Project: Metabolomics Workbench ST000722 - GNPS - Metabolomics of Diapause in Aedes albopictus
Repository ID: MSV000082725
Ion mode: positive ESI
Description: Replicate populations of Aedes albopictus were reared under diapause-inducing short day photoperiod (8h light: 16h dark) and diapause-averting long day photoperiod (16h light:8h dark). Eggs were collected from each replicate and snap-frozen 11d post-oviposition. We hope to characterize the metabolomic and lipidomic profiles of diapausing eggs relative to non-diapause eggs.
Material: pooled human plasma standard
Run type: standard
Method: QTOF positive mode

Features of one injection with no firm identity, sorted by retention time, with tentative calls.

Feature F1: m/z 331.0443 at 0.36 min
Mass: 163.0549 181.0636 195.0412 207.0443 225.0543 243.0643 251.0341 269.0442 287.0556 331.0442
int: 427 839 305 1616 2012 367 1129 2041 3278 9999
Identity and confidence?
Reads as calcium adduct ion (CaC10H15N2O8+).

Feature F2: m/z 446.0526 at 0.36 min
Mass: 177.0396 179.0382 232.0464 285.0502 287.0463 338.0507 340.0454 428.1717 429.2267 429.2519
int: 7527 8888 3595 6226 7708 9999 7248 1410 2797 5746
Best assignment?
Unassigned.

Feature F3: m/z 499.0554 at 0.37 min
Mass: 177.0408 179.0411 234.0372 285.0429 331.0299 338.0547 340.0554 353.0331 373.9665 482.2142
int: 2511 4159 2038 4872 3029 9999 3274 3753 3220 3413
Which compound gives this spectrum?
Reads as inorganic or metal-containing ion. A better scan would help confirm this.

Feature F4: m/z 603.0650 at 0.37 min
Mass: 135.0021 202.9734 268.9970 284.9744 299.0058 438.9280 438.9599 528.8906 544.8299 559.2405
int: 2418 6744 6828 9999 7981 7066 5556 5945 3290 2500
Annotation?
Reads as inorganic or metal-containing ion. A better scan would help confirm this.

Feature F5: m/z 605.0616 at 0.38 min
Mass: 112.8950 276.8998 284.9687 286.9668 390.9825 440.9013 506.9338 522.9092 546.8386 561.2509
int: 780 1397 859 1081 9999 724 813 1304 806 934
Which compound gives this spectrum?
Reads as inorganic or metal-containing ion. A better scan would help confirm this.

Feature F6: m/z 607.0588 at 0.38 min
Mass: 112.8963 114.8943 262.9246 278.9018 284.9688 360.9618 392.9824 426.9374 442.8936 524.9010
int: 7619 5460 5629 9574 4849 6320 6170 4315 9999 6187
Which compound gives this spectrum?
Reads as inorganic or metal-containing ion. A better scan would help confirm this.

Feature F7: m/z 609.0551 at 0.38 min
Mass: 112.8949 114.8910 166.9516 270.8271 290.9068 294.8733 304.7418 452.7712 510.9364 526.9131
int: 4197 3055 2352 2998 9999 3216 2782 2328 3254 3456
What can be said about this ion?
Reads as inorganic or metal-containing ion. A better scan would help confirm this.

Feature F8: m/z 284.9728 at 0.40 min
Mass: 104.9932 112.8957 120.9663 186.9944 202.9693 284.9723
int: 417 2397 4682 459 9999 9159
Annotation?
Reads as inorganic or metal-containing ion.

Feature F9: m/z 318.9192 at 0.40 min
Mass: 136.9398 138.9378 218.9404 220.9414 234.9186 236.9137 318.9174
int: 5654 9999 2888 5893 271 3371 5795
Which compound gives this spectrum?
Reads as inorganic or metal-containing ion.

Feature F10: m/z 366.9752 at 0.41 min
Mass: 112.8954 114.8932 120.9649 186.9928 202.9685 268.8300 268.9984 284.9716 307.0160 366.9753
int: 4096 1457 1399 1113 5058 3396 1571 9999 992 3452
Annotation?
Reads as inorganic or metal-containing ion.

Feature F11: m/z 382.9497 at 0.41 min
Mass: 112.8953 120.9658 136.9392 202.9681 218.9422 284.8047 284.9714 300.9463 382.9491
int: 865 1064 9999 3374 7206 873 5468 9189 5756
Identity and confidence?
Reads as inorganic or metal-containing ion.

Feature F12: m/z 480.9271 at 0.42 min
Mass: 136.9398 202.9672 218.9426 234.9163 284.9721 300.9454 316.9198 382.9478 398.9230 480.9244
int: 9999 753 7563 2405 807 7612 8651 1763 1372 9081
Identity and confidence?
Reads as inorganic or metal-containing ion.

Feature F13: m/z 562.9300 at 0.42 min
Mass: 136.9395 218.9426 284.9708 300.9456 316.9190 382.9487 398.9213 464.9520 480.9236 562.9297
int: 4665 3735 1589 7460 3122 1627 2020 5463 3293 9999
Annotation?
Reads as inorganic or metal-containing ion.

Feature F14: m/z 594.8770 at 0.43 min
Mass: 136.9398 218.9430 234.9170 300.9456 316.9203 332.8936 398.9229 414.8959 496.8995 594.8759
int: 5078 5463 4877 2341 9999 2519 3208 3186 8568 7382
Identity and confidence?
Reads as inorganic or metal-containing ion.

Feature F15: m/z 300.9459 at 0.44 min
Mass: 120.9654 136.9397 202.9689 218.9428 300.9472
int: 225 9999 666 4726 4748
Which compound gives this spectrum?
Reads as inorganic or metal-containing ion.

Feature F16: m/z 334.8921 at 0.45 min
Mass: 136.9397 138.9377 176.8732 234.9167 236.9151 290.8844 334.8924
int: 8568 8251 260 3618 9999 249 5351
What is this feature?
Reads as inorganic or metal-containing ion.

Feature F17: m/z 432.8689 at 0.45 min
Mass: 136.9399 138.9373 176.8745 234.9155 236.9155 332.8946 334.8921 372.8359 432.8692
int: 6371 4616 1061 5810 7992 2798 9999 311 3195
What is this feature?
Reads as inorganic or metal-containing ion.

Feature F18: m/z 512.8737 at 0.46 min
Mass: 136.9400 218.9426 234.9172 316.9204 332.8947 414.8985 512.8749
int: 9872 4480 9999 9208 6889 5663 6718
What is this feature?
Reads as inorganic or metal-containing ion.

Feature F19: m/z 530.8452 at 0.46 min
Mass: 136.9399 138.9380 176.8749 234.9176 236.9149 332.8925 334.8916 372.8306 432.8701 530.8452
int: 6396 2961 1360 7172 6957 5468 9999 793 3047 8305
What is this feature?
Reads as inorganic or metal-containing ion.

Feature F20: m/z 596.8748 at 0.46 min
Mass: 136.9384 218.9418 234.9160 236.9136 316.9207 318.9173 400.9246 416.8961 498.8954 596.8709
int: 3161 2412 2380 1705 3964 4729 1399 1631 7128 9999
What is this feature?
Reads as inorganic or metal-containing ion.

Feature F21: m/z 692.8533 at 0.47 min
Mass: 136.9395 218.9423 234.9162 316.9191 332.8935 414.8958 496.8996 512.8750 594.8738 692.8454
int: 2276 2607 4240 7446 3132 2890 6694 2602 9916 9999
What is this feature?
Reads as inorganic or metal-containing ion.

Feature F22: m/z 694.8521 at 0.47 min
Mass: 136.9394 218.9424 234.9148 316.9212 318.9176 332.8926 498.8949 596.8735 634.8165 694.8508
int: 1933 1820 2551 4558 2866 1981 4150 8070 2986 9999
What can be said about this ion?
Reads as inorganic or metal-containing ion.

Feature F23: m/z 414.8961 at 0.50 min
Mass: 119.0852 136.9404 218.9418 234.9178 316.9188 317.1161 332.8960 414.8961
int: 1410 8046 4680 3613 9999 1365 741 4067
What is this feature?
Reads as inorganic or metal-containing ion.

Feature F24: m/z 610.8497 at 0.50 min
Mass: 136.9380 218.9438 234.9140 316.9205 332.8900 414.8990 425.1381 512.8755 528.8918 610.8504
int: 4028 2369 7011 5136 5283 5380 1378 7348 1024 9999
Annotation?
Reads as inorganic or metal-containing ion.

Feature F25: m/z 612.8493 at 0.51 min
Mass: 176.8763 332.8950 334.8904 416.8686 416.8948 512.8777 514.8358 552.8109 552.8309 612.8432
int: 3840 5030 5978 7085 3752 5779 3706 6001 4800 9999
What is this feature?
Reads as inorganic or metal-containing ion. A better scan would help confirm this.

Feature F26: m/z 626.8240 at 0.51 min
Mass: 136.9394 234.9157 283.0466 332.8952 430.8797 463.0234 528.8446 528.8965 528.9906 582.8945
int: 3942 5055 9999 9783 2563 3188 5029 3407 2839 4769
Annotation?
Reads as inorganic or metal-containing ion. A better scan would help confirm this.

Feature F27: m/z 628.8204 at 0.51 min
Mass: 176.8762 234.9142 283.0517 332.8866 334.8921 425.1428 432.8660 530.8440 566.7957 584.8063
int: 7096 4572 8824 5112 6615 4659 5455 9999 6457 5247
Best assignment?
Reads as inorganic or metal-containing ion. A better scan would help confirm this.

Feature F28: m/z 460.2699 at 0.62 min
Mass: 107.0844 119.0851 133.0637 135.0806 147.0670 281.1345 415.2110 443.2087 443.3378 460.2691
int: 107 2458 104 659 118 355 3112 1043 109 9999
ann: - [C9H11+] - [C9H11O+] - - [C24H31O6+ loss of C2H7N] - - [precursor]
What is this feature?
Best ion formula, uncertain: C26H38NO6+.

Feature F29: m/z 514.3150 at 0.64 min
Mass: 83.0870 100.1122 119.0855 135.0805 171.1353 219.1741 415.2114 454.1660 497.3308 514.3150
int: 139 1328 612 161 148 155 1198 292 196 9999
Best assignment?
Low-mass fragments fit 119.0855 C9H11+, 100.1122 C6H14N+.

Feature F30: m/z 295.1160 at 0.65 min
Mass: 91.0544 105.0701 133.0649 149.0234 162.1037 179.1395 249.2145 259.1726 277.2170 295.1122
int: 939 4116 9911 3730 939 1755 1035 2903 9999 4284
ann: [C7H7+] [C8H9+ loss of C7H10O6] [C9H9O+ loss of C6H10O5] [C8H5O3+ loss of C7H14O3] - - - - - -
Which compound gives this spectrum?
Best ion formula, uncertain: C15H19O6+. A better scan would help confirm this.

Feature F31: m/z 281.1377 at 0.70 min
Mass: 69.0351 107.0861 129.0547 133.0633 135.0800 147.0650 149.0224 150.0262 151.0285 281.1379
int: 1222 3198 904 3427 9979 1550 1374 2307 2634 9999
ann: - [C8H11+ loss of C7H10O5] [C6H9O3+ loss of C9H12O2] - [C9H11O+ loss of C6H10O4] [C6H11O4+ loss of C9H10O] [C8H5O3+ loss of C7H16O2] - - [precursor]
Best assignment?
C15H21O5+; most likely C15H20O5 as [M+H]+. No structure assigned.

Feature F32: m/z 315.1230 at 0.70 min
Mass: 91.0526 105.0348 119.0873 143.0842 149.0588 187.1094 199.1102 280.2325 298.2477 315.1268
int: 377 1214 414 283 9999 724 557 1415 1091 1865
ann: - - - - [C9H9O2+ loss of C9H10O3] - - - - -
What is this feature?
[M+H]+ of C18H18O5; best candidate, uncertain: Diethylene glycol dibenzoate, O=C(OCCOCCOC(=O)c1ccccc1)c1ccccc1. A better scan would help confirm this.
Candidates for C18H18O5 [M+H]+, with the chance of each: Diethylene glycol dibenzoate, O=C(OCCOCCOC(=O)c1ccccc1)c1ccccc1, p=60% | other, p=40%

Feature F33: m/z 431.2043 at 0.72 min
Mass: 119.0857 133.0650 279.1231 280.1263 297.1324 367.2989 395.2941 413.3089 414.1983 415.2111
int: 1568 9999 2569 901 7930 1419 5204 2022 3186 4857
ann: [C9H11+] [C9H9O+] [C15H19O5+ loss of C9H12O2] - [C15H21O6+ loss of C9H10O] - - - - -
What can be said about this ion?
Best ion formula, uncertain: C24H31O7+. A better scan would help confirm this.

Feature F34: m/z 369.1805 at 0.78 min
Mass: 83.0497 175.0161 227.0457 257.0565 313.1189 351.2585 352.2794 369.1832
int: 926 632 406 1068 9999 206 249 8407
ann: [C5H7O+] - [C12H7N2O3+ loss of C9H18O] [C13H9N2O4+ loss of C8H16] [C17H17N2O4+ loss of C4H8] - - [precursor]
Annotation?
Best ion formula, uncertain: C21H25N2O4+.
